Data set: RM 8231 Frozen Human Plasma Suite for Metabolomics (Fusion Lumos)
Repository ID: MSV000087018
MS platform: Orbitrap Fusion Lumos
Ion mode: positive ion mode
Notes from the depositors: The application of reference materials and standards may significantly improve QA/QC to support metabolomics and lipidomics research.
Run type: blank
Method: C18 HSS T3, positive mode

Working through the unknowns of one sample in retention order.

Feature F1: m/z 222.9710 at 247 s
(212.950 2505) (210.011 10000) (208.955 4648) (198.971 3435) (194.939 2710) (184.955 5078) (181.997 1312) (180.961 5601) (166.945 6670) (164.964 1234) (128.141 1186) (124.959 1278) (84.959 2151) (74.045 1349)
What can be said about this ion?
Likely inorganic or metal-containing ion.

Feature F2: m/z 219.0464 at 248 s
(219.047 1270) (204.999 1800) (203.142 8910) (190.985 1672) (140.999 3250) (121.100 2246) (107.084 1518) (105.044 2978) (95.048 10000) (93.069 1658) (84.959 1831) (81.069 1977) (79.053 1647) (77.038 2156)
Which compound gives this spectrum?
Likely Diphenylsulfone, O=S(=O)(c1ccccc1)c1ccccc1 or a close isomer (C12H10O2S, [M+H]+).

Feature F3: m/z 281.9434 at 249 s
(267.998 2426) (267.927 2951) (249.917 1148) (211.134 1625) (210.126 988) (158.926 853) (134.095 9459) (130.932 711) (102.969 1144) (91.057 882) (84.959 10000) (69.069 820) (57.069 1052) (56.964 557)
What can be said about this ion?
Mass differences fit CH4O to 249.917. Low-mass fragments fit 69.069 C5H9+, 57.069 C4H9+. No formula scored well. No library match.

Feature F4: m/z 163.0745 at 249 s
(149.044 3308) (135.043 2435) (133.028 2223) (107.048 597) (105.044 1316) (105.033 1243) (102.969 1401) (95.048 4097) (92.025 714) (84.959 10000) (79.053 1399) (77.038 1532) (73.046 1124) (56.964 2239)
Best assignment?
The ion is C10H11O2+. Some main peaks are unassigned, so the spectrum may be mixed.

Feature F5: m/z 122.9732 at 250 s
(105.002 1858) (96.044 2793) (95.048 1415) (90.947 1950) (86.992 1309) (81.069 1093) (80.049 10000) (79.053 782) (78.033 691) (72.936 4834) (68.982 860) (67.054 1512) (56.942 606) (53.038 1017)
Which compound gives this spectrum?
Mass differences fit CH4O to 90.947. No formula scored well. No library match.

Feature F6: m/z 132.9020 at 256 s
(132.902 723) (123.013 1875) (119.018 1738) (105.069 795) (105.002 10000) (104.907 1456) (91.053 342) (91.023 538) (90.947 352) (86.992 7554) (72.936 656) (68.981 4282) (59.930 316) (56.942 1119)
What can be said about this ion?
Mass differences fit CO to 104.907. No formula scored well. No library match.

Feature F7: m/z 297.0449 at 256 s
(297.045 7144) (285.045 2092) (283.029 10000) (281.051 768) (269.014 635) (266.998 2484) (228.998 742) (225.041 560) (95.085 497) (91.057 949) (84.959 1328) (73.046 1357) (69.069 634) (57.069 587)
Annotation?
Ranked ion formulas (unconfirmed): C12H14N2O3PS+ 0.50; C10H17O6S2+ 0.31. If right, neutral C12H13N2O3PS, [M+H]+. Assuming C12H14N2O3PS+: fragment formulas: 283.029 C11H12N2O3PS+, 266.998 C10H8N2O3PS+, 225.041 C9H10N2O3P+, 95.085 C7H11+, 69.069 C5H9+, 57.069 C4H9+. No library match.

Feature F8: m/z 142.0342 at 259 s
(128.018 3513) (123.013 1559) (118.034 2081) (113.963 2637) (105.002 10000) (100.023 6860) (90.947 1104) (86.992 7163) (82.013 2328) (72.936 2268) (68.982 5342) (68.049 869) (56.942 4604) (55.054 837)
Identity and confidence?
Mass differences fit C2H2O to 100.023, C2H4O2 to 82.013. No formula scored well. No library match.
